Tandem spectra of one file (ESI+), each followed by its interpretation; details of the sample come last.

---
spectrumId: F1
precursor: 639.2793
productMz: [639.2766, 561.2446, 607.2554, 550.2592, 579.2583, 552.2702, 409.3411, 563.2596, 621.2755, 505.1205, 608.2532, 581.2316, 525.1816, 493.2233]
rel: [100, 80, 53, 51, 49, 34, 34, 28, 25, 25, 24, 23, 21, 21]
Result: Mass differences fit C2H4O2 to 579.2583, C6H10O4 to 493.2233. RT 8.4 min.

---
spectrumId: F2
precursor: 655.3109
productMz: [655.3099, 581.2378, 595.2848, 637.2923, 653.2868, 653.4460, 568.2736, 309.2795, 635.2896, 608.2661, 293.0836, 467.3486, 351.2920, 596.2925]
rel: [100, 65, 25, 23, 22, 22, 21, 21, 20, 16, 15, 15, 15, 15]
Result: Ion formula probably C37H43N4O7+. A better scan would help confirm this. RT 8.5 min.

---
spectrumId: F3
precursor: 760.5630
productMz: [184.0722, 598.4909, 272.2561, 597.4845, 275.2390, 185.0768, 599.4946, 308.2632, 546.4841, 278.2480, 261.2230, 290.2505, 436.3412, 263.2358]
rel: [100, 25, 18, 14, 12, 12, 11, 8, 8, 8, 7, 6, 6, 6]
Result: Ion formula probably C45H79NO6P+. RT 8.7 min.
Assigned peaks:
- 278.2480 C18H32NO+
- 263.2358 C18H31O+
- 184.0722 C5H15NO4P+

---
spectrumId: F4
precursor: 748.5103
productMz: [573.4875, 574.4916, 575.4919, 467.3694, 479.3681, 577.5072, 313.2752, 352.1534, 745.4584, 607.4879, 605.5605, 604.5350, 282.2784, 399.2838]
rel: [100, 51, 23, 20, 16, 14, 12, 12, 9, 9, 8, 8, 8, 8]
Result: Ion formula probably C39H75NO10P+. A better scan would help confirm this. RT 9.1 min.
Assigned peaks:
- 577.5072 C36H67NO4+•
- 573.4875 C37H65O4+ loss of C2H10NO6P
- 313.2752 C22H35N+•
- 282.2784 C18H36NO+

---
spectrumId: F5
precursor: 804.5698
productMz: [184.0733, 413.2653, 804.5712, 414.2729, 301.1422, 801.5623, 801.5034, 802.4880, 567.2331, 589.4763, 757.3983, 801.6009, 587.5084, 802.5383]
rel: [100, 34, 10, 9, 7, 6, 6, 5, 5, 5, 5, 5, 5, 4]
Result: A weak lead: PS 37:1, C43H82NO10P, [M+H]+. A better scan would help confirm this. RT 9.3 min.
Assigned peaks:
- 804.5712 precursor
- 413.2653 C19H42O7P+
- 184.0733 C5H15NO4P+

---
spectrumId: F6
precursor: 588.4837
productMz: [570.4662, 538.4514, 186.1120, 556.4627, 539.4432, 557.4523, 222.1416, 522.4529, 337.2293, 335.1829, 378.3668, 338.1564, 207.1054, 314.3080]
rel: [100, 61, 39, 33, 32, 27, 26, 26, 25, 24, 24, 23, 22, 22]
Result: Ion formula probably C33H66NO7+. A better scan would help confirm this. RT 9.4 min.

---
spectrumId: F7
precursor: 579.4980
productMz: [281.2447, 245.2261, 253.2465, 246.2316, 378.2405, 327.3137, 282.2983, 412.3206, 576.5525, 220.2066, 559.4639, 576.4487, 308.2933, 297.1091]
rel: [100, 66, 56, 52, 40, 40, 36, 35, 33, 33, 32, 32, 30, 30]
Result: Ion formula probably C36H67O5+. A better scan would help confirm this. Some main peaks are unassigned, so the spectrum may be mixed. RT 9.9 min.

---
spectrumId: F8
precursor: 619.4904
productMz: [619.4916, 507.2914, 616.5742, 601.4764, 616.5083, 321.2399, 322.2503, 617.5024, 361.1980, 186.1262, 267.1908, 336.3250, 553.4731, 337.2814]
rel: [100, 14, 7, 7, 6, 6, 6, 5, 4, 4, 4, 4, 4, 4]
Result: Ion formula probably C36H68NaO6+. Another ion of the same compound would help confirm this. RT 9.9 min.

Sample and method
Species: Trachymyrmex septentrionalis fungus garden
Mass spectrometer: maXis
Study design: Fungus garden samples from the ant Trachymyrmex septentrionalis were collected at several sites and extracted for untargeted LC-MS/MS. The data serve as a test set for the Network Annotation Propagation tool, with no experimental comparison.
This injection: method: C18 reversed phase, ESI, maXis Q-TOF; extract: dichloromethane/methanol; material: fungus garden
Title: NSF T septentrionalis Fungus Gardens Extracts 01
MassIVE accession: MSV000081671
